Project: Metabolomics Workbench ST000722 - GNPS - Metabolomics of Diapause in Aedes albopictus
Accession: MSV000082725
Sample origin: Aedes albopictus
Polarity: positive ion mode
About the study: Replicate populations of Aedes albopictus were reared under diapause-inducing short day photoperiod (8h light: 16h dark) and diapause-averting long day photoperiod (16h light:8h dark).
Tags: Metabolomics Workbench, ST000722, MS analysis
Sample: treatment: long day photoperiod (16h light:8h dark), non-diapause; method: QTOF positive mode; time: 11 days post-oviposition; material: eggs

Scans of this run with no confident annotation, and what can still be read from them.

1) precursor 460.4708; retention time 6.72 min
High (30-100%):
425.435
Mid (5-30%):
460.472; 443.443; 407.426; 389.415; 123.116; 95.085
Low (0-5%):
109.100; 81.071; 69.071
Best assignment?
Ion C28H62NO3+, likely [M+NH4]+ of C28H58O3; structure open. Class: Fatty Acyls. (p = 0.86).
Peak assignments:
  81.071 C6H9+
  95.085 C7H11+
  123.116 C9H15+
  389.415 C28H53+ loss of H9NO3
  407.426 C28H55O+ loss of 2 H2O + NH3
  425.435 C28H57O2+ loss of H2O + NH3
  443.443 C28H59O3+ loss of NH3
  460.472 C28H62NO3+ (precursor)
Structure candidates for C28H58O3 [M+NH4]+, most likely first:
  OCCCCCCCCCCCCCCCCCCCCCCCCCCC(O)CO (in silico), p=0.09
  octacosane-1,3,27-triol, CC(O)CCCCCCCCCCCCCCCCCCCCCCCC(O)CCO, p=0.09
  something else, p=0.82

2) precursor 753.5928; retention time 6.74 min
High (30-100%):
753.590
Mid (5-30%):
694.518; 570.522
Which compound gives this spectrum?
Ion formula probably C41H83N2NaO6P+. Class: Sphingolipids. (p = 0.68).
Peak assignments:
  694.518 C38H74NNaO6P+ loss of C3H9N
  753.590 C41H83N2NaO6P+ (precursor)

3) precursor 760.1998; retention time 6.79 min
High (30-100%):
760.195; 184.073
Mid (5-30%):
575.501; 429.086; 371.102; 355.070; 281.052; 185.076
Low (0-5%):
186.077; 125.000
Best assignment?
Reads as siloxane background ion. This scan alone may not settle the call. (p = 0.93)

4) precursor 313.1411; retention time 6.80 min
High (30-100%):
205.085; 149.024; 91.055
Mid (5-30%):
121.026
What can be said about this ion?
[M+H]+ of C19H20O4; probably Benzyl butyl phthalate, CCCCOC(=O)c1ccccc1C(=O)OCc1ccccc1 or a near isomer. Class: Benzene and substituted derivatives. (p = 0.81).
Peak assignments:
  91.055 C7H7+
  149.024 C8H5O3+
  205.085 C12H13O3+
Structure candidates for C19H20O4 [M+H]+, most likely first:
  Benzyl butyl phthalate, CCCCOC(=O)c1ccccc1C(=O)OCc1ccccc1, p=0.45
  something else, p=0.55

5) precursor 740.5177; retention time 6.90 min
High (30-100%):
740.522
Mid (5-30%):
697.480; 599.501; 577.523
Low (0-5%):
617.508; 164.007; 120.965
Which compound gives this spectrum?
Probably PE 34:1, C39H76NO8P, as [M+Na]+. This ion alone may not settle the call. (p = 0.74).
Peak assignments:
  164.007 C2H8NNaO4P+
  599.501 C37H68NaO4+
  617.508 C37H70NaO5+
  697.480 C37H71NaO8P+ loss of C2H5N
  740.522 C39H76NNaO8P+ (precursor)

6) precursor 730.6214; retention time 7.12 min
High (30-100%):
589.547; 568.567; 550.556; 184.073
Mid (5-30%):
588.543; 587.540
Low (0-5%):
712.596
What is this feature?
Precursor loses C6H10O5 to 568.567, C6H12O6 to 550.556.

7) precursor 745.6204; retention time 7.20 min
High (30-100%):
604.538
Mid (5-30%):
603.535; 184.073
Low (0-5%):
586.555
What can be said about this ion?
The ion is C42H86N2O6P+.

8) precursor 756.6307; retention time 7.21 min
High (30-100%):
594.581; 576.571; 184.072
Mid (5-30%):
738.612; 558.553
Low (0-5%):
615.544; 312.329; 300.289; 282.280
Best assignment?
Candidate ion formulas, none certain: C44H87NO6P+ 0.31.

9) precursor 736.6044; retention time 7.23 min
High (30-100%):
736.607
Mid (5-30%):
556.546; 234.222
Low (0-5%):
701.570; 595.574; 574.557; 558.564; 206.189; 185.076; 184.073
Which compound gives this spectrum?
Probably HexCer 38:2;O2, C44H83NO8, as [M+H-H2O]+. (p = 0.88).
Peak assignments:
  206.189 C14H24N+
  234.222 C16H28N+
  556.546 C38H70NO+
  574.557 C38H72NO2+
  736.607 C44H82NO7+ (precursor)

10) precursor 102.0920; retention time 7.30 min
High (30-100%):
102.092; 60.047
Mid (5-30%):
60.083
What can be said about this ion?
Ion formula probably C5H12NO+.

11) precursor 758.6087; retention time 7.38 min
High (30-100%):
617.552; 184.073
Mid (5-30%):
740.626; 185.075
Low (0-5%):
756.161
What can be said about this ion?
Ion formula probably C43H85NO7P+. Class: Glycerophospholipids. (p = 0.84).
Peak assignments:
  184.073 C5H15NO4P+
  617.552 C40H73O4+

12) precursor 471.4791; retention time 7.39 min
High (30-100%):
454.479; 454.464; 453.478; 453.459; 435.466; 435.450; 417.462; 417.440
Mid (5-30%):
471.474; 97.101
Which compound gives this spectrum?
Ion formula probably C30H63O3+. This scan alone may not settle the call. Some main peaks are unassigned, so the spectrum may be mixed.

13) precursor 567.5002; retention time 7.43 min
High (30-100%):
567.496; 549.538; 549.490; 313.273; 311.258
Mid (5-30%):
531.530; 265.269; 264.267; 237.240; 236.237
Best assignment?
The ion is C35H67O5+.

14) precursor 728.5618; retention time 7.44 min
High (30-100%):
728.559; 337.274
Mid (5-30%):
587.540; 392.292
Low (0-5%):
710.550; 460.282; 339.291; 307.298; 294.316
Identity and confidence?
A weak lead: PE O-36:3, C41H78NO7P, [M+H]+. (p = 0.52).
Peak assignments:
  307.298 C21H39O+
  337.274 C21H37O3+
  460.282 C23H43NO6P+
  587.540 C39H71O3+
  710.550 C41H77NO6P+ loss of H2O
  728.559 C41H79NO7P+ (precursor)

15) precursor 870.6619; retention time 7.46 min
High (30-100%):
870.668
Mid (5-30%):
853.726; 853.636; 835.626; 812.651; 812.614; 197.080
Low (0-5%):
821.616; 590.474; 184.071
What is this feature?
Precursor loses NH3 to 853.636, H2O + NH3 to 835.626.
